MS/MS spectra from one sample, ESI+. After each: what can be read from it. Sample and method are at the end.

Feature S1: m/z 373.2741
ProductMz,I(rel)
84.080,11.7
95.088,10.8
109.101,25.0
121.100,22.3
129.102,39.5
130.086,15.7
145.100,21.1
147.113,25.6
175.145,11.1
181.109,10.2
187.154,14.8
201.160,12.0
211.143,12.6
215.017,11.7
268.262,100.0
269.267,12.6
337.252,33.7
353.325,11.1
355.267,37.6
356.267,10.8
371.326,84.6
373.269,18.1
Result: Precursor loses 2 H2O to 337.252. Low-mass fragments fit 145.100 C11H13+, 121.100 C9H13+, 109.101 C8H13+, 84.080 C5H10N+. Elutes at 244 s.

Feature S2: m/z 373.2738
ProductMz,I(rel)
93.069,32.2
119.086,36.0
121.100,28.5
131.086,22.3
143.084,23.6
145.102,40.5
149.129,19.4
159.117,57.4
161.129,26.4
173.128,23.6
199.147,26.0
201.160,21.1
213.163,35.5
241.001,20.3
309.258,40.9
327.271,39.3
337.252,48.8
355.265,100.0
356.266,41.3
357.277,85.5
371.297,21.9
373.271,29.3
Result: Composition C24H37O3+; not identified further. Elutes at 224 s.

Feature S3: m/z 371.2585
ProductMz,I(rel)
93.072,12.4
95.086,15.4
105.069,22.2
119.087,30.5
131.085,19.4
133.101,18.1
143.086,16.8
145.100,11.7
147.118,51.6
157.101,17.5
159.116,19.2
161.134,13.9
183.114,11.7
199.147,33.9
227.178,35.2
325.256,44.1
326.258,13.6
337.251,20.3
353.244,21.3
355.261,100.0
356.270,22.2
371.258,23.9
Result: Composition C24H35O3+; not identified further. Elutes at 239 s.

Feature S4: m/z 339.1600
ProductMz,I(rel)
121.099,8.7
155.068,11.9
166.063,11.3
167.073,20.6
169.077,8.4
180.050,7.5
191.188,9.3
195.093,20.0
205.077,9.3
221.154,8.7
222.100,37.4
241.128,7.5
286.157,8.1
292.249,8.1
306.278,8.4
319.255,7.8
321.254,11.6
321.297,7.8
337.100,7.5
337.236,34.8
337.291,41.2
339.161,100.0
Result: Composition C22H19N4+; not identified further. This scan alone may not settle the call. Elutes at 228 s.

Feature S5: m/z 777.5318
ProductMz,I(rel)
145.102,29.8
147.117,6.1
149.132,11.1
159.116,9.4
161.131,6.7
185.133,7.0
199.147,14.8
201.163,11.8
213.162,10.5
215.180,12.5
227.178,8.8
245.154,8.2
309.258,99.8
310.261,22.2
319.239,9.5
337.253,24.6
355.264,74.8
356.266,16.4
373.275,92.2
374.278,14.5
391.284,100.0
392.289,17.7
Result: Low-mass fragments fit 159.116 C12H15+, 149.132 C11H17+, 147.117 C11H15+, 145.102 C11H13+. Elutes at 232 s.

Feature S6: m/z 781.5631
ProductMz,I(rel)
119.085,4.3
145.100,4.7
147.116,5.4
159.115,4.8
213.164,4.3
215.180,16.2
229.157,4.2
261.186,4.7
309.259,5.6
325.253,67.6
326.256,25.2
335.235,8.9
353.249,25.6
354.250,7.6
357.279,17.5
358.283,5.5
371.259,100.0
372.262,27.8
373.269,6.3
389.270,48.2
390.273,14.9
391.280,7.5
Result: Tentatively CC(CCC(=O)O)C1CCC2C3C(O)CC4CC(OC(=O)CCC(C)C5CCC6C7C(O)CC8CC(O)CCC8(C)C7CC(=O)C56C)CCC4(C)C3CCC12C or a related isomer (C48H76O8, [M+H]+). Estimated probability 0.60. Elutes at 231 s.
Structure candidates for C48H76O8 [M+H]+, most likely first: CC(CCC(=O)O)C1CCC2C3C(O)CC4CC(OC(=O)CCC(C)C5CCC6C7C(O)CC8CC(O)CCC8(C)C7CC(=O)C56C)CCC4(C)C3CCC12C: 0.17 | something else: 0.83
Peak formulas, by exact mass: 389.270 C24H37O4+ | 371.259 C24H35O3+ | 357.279 C24H37O2+ | 353.249 C24H33O2+ | 335.235 C24H31O+ | 325.253 C23H33O+ | 261.186 C17H25O2+ | 229.157 C16H21O+ | 215.180 C16H23+ | 213.164 C16H21+ | 159.115 C12H15+ | 147.116 C11H15+ | 145.100 C11H13+ | 119.085 C9H11+

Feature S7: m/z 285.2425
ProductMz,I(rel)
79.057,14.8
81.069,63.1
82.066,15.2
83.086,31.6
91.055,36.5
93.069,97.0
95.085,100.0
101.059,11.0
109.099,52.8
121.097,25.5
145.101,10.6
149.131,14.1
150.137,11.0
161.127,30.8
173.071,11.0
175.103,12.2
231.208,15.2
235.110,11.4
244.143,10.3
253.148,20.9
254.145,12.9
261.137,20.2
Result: Composition C17H33O3+; not identified further. Elutes at 241 s.

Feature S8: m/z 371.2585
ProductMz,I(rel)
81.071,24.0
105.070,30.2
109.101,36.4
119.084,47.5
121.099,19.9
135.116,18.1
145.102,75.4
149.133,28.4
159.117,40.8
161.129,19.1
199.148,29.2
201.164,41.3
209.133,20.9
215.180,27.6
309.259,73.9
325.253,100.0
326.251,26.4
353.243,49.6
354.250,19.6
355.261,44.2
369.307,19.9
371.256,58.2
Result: Tentatively 3,12-Diketocholanic acid, CC(CCC(=O)O)C1CCC2C3CCC4CC(=O)CCC4(C)C3CC(=O)C12C or a related isomer (C24H36O4, [M+H-H2O]+). Estimated probability 0.51. Elutes at 232 s.
Structure candidates, most likely first: 3,12-Diketocholanic acid, CC(CCC(=O)O)C1CCC2C3CCC4CC(=O)CCC4(C)C3CC(=O)C12C as [M+H-H2O]+: 0.38 | 3beta-Hydroxy-19-oxochol-5-en-24-oic Acid, CC(CCC(=O)O)C1CCC2C3CC=C4CC(O)CCC4(C=O)C3CCC12C as [M+H-H2O]+: 0.04 | 3-alpha-7-beta-12-keto, CC(CCC(=O)O)C1CCC2C3C(O)CC4CC(O)CCC4(C)C3CC(=O)C12C as [M+H-2H2O]+: 0.04 | 3,6-Diketocholanic acid, CC(CCC(=O)O)C1CCC2C3CC(=O)C4CC(=O)CCC4(C)C3CCC12C as [M+H-H2O]+: 0.03 | something else: 0.51
Peak formulas, by exact mass: 371.256 C24H35O3+ (precursor) | 325.253 C23H33O+ (CH2O2 lost) | 309.259 C23H33+ (CH2O3 lost) | 215.180 C16H23+ | 209.133 C16H17+ | 201.164 C15H21+ | 199.148 C15H19+ | 159.117 C12H15+ | 149.133 C11H17+ | 135.116 C10H15+ | 119.084 C9H11+ | 109.101 C8H13+ | 105.070 C8H9+ | 81.071 C6H9+

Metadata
Source: Homo sapiens
MS platform: maXis
This injection: method: reverse phase C18, ESI positive, maXis II; extract: methanol-water (1:1); material: feces; clinical group: healthy
Study: twin study
MassIVE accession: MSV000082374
